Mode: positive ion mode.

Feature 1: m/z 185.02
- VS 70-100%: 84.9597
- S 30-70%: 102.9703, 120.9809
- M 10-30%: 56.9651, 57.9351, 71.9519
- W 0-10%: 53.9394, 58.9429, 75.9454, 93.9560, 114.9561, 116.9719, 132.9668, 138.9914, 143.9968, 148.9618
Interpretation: Reads as inorganic or metal-containing ion. Estimated probability 0.80. RT = 2336 s

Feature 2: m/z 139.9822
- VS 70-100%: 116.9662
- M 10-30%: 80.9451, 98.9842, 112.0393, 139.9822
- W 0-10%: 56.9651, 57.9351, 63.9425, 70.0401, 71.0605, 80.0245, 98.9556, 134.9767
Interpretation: Reads as inorganic or metal-containing ion. Estimated probability 0.65. RT = 2339 s

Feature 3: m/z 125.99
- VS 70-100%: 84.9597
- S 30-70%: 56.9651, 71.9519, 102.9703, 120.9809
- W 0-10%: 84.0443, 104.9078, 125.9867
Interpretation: Reads as inorganic or metal-containing ion. Estimated probability 0.80. RT = 2340 s

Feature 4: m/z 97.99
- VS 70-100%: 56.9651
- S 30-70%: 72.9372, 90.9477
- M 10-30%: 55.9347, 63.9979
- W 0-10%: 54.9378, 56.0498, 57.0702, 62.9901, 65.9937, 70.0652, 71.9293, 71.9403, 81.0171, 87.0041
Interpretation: Reads as inorganic or metal-containing ion. Estimated probability 0.80. RT = 2342 s

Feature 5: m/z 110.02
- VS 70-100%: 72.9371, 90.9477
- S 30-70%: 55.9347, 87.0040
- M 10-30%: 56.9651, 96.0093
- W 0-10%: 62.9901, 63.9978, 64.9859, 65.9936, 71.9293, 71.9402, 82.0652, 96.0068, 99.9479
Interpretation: Reads as inorganic or metal-containing ion. Estimated probability 0.80. RT = 2343 s

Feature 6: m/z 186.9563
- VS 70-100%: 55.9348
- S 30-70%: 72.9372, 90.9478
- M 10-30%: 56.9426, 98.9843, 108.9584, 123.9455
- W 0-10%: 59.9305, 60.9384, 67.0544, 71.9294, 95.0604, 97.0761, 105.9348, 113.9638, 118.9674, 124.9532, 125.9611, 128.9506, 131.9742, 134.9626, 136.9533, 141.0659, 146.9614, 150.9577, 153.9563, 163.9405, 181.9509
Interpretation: Reads as inorganic or metal-containing ion. Estimated probability 0.80. RT = 2344 s

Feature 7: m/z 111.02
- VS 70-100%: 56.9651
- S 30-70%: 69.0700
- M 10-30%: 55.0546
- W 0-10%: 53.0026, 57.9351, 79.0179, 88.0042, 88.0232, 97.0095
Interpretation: No formula scored well. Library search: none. RT = 2344 s

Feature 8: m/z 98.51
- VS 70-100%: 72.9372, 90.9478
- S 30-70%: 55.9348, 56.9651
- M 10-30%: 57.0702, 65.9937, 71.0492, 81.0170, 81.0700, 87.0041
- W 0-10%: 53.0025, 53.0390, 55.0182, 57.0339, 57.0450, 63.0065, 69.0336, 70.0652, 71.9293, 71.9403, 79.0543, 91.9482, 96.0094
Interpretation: No formula scored well. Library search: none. RT = 2345 s

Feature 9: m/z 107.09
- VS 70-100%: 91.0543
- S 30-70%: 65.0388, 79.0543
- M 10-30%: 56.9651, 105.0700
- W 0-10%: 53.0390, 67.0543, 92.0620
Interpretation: No formula scored well. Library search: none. RT = 2345 s

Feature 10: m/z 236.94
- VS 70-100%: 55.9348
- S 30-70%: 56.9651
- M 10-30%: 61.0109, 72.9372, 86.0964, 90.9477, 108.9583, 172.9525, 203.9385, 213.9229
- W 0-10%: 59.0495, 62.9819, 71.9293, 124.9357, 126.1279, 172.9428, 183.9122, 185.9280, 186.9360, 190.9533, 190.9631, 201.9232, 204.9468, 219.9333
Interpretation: Reads as inorganic or metal-containing ion. Estimated probability 0.65. RT = 2346 s

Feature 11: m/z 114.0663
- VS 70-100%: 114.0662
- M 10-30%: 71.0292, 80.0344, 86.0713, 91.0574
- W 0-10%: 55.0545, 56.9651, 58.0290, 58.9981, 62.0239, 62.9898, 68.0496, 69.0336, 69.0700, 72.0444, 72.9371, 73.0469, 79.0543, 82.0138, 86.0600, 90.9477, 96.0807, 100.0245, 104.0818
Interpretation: By mass alone: 86.0713 C3H8N3+, 86.0600 C4H8NO+, 72.0444 C3H6NO+, 69.0700 C5H9+, 69.0336 C4H5O+, 55.0545 C4H7+. No formula scored well. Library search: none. RT = 2346 s

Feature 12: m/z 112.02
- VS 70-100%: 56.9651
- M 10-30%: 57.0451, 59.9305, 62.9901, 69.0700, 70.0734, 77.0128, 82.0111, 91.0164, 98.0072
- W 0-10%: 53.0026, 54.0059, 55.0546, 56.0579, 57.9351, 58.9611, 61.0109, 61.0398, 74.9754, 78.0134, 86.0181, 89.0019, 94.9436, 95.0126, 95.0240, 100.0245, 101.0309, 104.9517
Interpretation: No formula scored well. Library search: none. RT = 2347 s

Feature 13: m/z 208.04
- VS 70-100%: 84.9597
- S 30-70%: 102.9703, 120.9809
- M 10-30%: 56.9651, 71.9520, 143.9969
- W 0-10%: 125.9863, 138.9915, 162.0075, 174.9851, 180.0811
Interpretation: Reads as inorganic or metal-containing ion. Estimated probability 0.80. RT = 2347 s

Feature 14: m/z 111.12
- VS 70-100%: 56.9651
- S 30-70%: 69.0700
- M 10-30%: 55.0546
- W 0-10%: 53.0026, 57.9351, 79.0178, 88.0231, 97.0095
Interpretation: No formula scored well. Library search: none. RT = 2348 s

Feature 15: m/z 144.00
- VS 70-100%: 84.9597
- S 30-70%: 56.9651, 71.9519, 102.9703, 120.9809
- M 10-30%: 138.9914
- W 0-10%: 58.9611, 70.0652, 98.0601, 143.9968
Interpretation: Reads as inorganic or metal-containing ion. Estimated probability 0.80. RT = 2349 s

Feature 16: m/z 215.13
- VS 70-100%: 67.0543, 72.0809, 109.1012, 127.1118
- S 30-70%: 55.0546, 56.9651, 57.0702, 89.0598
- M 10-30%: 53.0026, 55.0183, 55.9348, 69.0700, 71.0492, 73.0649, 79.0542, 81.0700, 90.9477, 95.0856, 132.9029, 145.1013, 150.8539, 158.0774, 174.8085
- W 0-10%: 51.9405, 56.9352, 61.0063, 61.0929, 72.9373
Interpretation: By mass alone: 145.1013 C11H13+, 109.1012 C8H13+, 95.0856 C7H11+, 81.0700 C6H9+, 79.0542 C6H7+, 72.0809 C4H10N+, 69.0700 C5H9+, 67.0543 C5H7+, 57.0702 C4H9+, 55.0546 C4H7+, 55.0183 C3H3O+. No formula scored well. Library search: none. RT = 2349 s

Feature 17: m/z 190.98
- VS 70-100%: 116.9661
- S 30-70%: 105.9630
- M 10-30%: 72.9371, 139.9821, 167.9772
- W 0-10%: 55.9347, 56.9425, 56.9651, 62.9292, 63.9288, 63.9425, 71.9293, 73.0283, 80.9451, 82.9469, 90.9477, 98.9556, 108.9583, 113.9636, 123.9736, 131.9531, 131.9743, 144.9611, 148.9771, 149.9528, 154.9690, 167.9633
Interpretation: Reads as inorganic or metal-containing ion. Estimated probability 0.80. RT = 2349 s

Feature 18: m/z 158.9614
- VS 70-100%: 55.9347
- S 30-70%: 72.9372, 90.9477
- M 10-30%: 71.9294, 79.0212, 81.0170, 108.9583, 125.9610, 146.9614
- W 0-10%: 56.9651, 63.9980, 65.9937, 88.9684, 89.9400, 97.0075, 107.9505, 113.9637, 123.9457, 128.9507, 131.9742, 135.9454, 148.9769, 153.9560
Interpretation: Reads as inorganic or metal-containing ion. Estimated probability 0.80. RT = 2350 s

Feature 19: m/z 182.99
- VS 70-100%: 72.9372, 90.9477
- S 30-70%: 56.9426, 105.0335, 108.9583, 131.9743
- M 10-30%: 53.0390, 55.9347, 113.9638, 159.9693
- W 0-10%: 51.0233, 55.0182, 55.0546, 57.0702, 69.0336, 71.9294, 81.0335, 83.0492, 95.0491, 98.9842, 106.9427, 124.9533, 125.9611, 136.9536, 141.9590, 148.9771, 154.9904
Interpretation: Reads as inorganic or metal-containing ion. Estimated probability 0.80. RT = 2351 s

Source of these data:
Instrument: Q Exactive
Material: metabolite standard mixture 3 (sugars, organic acids, phosphates, nucleotides)
Method: MS/MS fragmentation, positive mode
Run type: standard
Title: Glasgow Polyomics Metabolite Standards (mainly amino acid, sugar, nucleotide, and TCA cycle metabolism) measured with pHILIC and HILIC gradients
